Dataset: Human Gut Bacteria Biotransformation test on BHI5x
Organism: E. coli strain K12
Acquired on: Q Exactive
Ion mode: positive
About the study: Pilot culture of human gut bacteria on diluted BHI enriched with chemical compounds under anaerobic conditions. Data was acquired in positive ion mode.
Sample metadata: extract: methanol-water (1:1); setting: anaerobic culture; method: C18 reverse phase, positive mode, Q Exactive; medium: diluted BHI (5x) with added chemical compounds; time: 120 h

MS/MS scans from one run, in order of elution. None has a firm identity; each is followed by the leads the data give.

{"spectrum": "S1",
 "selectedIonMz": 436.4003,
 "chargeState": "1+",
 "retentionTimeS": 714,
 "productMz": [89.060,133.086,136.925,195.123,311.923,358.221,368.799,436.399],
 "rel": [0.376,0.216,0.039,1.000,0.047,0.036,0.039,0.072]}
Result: Tentatively 2-[2-[2-(2-hexadecoxyethoxy)ethoxy]ethoxy]ethanol, CCCCCCCCCCCCCCCCOCCOCCOCCOCCO or a related isomer (C24H50O5, [M+NH4]+). Likely class: Organooxygen compounds.
Candidates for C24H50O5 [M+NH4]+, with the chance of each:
2-[2-[2-(2-hexadecoxyethoxy)ethoxy]ethoxy]ethanol, CCCCCCCCCCCCCCCCOCCOCCOCCOCCO 51%
not listed 49%
Assigned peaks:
195.123 C8H19O5+
436.399 C24H54NO5+ precursor

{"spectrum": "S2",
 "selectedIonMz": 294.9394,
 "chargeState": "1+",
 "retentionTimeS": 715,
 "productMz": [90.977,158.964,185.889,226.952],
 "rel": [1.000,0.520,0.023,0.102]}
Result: Reads as inorganic or metal-containing ion.

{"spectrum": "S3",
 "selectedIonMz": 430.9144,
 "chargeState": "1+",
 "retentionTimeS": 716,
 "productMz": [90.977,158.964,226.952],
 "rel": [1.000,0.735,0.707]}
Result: Probably not a sample metabolite as such: salt cluster ion, C6H6O12Na7+.

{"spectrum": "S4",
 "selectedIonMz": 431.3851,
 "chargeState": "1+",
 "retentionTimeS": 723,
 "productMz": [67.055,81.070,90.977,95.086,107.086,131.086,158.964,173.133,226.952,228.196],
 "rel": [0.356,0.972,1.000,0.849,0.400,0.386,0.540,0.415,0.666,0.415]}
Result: Small ions: 173.133 C13H17+, 131.086 C10H11+, 107.086 C8H11+, 95.086 C7H11+, 81.070 C6H9+, 67.055 C5H7+. No formula scored well. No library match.

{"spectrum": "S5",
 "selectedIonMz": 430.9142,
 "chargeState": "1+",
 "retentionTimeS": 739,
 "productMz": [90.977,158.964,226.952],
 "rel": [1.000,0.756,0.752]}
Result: Probably not a sample metabolite as such: salt cluster ion, C6H6O12Na7+.

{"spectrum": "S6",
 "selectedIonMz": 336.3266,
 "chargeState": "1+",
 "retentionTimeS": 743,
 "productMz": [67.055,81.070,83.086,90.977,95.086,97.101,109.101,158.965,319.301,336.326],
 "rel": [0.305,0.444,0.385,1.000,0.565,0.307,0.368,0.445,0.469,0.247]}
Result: The ion is C22H42NO+.
Assigned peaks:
67.055 C5H7+
81.070 C6H9+
83.086 C6H11+
95.086 C7H11+
97.101 C7H13+
109.101 C8H13+
319.301 C22H39O+
336.326 C22H42NO+ precursor

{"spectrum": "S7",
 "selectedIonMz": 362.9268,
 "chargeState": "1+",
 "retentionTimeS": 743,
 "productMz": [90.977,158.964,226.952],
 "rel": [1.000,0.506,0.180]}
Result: Reads as inorganic or metal-containing ion.

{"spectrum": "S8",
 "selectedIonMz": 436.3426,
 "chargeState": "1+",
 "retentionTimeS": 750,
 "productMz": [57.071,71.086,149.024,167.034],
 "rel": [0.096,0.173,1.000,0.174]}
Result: Ion C26H46NO4+, likely [M+NH4]+ of C26H42O4; structure open. Likely class: Benzene and substituted derivatives.
Candidates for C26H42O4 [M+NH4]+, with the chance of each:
Dinonyl phthalate, CCCCCCCCCOC(=O)c1ccccc1C(=O)OCCCCCCCCC 11%
Octyl decyl phthalate, CCCCCCCCCCOC(=O)c1ccccc1C(=O)OCCCCCCCC 5%
1-O-heptyl 2-O-undecyl benzene-1,2-dicarboxylate, CCCCCCCCCCCOC(=O)c1ccccc1C(=O)OCCCCCCC 4%
bis(2-ethylheptyl) benzene-1,2-dicarboxylate, CCCCCC(CC)COC(=O)c1ccccc1C(=O)OCC(CC)CCCCC 3%
not listed 77%
Assigned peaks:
57.071 C4H9+
71.086 C5H11+
149.024 C8H5O3+
167.034 C8H7O4+

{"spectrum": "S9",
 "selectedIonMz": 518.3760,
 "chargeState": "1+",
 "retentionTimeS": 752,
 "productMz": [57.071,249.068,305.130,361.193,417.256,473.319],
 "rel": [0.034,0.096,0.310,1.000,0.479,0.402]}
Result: Losses from the precursor: C2H7N to 473.319. Ranked ion formulas (unconfirmed): C31H53NO3P+ (score 0.18, explains 100%). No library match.

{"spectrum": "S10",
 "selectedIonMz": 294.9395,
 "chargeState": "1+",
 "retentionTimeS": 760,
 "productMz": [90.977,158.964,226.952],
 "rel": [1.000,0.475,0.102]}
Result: Reads as inorganic or metal-containing ion.

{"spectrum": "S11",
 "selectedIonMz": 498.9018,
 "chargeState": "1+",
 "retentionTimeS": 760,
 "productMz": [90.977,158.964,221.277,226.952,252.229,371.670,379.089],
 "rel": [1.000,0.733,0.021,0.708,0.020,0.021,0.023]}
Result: Probably not a sample metabolite as such: salt cluster ion, C7H3O10F6Na6+.

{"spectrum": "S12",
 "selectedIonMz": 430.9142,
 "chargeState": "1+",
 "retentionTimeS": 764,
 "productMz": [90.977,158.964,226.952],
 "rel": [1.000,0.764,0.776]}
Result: Probably not a sample metabolite as such: salt cluster ion, C6H6O12Na7+.

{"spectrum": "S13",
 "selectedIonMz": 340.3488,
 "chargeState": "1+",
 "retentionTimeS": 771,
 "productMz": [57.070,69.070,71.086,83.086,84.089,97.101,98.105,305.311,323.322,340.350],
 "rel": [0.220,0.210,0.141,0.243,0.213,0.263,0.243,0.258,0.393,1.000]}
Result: Tentative composition C22H44NO+. What was isolated is the M+2 isotope of that ion.

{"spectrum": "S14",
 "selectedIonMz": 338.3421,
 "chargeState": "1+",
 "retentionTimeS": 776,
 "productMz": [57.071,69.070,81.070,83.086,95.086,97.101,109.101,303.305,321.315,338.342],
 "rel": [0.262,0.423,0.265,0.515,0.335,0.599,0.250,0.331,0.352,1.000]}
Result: Ion C22H44NO+, likely [M+H]+ of C22H43NO; structure open. Likely class: Fatty Acyls.
Assigned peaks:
57.071 C4H9+
69.070 C5H9+
81.070 C6H9+
83.086 C6H11+
95.086 C7H11+
97.101 C7H13+
109.101 C8H13+
303.305 C22H39+
321.315 C22H41O+
338.342 C22H44NO+ precursor

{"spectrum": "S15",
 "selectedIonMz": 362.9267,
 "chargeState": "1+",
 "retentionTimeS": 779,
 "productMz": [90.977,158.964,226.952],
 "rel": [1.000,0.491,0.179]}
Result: Reads as inorganic or metal-containing ion.
